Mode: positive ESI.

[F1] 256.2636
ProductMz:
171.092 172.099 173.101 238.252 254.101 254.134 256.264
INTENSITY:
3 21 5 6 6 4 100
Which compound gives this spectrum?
Losses from the precursor: H2O to 238.252. Best ion formula, uncertain: C16H34NO+. Observed at 554 s.

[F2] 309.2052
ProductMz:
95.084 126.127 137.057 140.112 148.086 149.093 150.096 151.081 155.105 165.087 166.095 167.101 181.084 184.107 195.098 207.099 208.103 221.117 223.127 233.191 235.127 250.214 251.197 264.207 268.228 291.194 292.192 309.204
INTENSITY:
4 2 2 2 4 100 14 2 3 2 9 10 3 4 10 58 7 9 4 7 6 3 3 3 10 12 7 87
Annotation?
Losses from the precursor: H2O to 291.194. Best ion formula, uncertain: C18H29O4+. This ion alone may not settle the call. Much of the strong signal is not assigned to this ion. Observed at 293 s.

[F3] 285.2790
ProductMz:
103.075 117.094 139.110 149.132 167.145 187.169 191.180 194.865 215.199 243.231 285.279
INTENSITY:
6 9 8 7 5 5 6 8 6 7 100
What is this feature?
Losses from the precursor: C3H6 to 243.231. C18H37O2+; most likely C18H36O2 as [M+H]+. No structure assigned. Observed at 580 s.

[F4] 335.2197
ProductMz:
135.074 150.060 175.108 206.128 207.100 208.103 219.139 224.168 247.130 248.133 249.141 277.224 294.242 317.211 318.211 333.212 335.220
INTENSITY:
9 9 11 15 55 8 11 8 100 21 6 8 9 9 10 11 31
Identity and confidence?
C18H32NaO4+; most likely C18H32O4 as [M+Na]+. No structure assigned. A better scan would help confirm this. Observed at 342 s.

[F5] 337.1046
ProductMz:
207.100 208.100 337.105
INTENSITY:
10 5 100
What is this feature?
Best ion formula, uncertain: C18H18NaO5+. Possibly formed in the source. Observed at 413 s.

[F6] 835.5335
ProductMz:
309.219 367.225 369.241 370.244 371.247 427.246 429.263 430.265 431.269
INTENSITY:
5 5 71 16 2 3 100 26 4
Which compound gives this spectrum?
Best ion formula, uncertain: C48H76NaO10+. Observed at 391 s.

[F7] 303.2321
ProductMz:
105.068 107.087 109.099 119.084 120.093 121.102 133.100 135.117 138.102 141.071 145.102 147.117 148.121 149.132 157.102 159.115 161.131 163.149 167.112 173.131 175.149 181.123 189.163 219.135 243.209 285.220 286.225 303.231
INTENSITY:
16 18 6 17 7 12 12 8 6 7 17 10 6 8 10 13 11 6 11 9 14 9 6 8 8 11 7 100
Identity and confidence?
Losses from the precursor: C2H4O2 to 243.209. Ion formula C20H31O2+; adduct and structure open. Observed at 443 s.

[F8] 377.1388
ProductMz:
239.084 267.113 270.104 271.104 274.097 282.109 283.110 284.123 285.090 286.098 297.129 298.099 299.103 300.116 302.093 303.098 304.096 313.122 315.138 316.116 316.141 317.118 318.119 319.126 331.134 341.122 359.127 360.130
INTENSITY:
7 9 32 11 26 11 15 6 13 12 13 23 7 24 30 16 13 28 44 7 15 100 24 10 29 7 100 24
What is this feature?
Losses from the precursor: H2O to 359.127, CH2O2 to 331.134, C2H4O2 to 317.118, CH2O2 + H2O to 313.122. C23H21O5+; most likely C23H20O5 as [M+H]+. No structure assigned. Observed at 348 s.

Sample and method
Sample origin: Cyanobacteria
MS platform: maXis
Title: Cyanobacteria Plate 32 33 34
